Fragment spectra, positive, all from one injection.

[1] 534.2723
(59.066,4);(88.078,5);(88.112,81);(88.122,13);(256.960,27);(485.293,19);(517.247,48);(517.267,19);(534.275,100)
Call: Neutral losses: NH3 to 517.247. Small ions: 88.112 C5H14N+. Ranked ion formulas (unconfirmed): C30H40F3NO2P+, score 0.37; C31H40ClF3NO+, score 0.15. Retention time: 1.6 min.

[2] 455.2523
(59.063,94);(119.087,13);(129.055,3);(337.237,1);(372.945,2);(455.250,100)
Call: The ion is C26H35N2O5+. This ion alone may not settle the call. Retention time: 1.2 min.

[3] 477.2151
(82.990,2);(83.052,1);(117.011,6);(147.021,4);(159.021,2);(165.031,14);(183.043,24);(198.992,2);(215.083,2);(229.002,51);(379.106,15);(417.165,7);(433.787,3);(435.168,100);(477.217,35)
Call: Best ion formula, uncertain: C22H39O7P2+. Likely class: Benzene and substituted derivatives. Retention time: 1.6 min.
Peaks: 477.217 precursor | 435.168 C19H33O7P2+ (C3H6 lost) | 379.106 C15H25O7P2+ (C7H14 lost) | 229.002 C5H11O6P2+ | 165.031 C5H10O4P+

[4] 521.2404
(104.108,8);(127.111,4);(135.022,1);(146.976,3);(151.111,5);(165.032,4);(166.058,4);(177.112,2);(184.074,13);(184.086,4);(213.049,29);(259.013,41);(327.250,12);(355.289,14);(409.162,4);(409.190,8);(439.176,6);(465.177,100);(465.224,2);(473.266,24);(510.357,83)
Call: Neutral losses: C4H8 to 465.177. Small ions: 104.108 C5H14NO+. Retention time: 1.9 min.

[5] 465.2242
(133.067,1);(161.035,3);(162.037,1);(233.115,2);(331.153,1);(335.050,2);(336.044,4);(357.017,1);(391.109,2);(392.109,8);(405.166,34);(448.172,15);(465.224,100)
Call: Ion C26H34NaO6+, likely [M+Na]+ of C26H34O6; structure open. This ion alone may not settle the call. Retention time: 1.3 min.
Peaks: 465.224 precursor | 405.166 C23H26NaO5+ (C3H8O lost)

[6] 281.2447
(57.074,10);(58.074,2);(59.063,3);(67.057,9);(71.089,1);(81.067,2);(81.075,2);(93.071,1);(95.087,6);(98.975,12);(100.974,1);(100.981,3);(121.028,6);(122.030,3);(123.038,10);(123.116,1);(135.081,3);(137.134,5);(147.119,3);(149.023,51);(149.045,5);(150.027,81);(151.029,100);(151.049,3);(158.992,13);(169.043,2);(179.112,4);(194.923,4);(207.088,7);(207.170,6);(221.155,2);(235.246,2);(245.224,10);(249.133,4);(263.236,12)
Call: Best ion formula, uncertain: C18H33O2+. A better scan would help confirm this. Some main peaks are unassigned, so the spectrum may be mixed. Retention time: 1.2 min.

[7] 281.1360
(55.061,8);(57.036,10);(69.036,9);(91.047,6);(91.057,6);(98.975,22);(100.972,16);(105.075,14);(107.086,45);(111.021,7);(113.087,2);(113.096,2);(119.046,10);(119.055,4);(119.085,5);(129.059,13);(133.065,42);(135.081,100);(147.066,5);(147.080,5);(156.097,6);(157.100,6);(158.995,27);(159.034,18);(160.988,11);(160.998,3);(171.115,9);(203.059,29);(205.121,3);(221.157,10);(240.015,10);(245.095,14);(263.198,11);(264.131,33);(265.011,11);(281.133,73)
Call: The ion is C15H21O5+. A better scan would help confirm this. Retention time: 0.5 min.

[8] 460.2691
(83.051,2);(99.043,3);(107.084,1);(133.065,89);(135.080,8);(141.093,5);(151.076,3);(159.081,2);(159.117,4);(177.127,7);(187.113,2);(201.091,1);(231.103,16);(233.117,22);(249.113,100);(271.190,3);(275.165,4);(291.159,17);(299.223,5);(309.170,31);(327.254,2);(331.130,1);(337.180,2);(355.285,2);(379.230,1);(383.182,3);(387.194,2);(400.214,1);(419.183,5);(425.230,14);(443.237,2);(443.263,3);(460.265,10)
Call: Ion C26H38NO6+, likely [M+NH4]+ of C26H34O6; structure open. Retention time: 1.3 min.
Peaks: 460.265 precursor | 425.230 C26H33O5+ (H2O + NH3 lost) | 309.170 C17H25O5+ (C9H13NO lost) | 299.223 C17H31O4+ (C9H7NO2 lost) | 291.159 C17H23O4+ (C9H15NO2 lost) | 275.165 C17H23O3+ (C9H15NO3 lost) | 249.113 C14H17O4+ | 233.117 C14H17O3+ | 231.103 C14H15O3+ | 177.127 C12H17O+ | 159.117 C12H15+ | 135.080 C9H11O+ | 133.065 C9H9O+

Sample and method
Species: Homo sapiens
Material: vitreous body
Method: positive mode
Clinical group: retinal detachment
Study: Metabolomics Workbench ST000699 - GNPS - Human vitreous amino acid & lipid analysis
Tags: Metabolomics Workbench, ST000699, MS analysis
Repository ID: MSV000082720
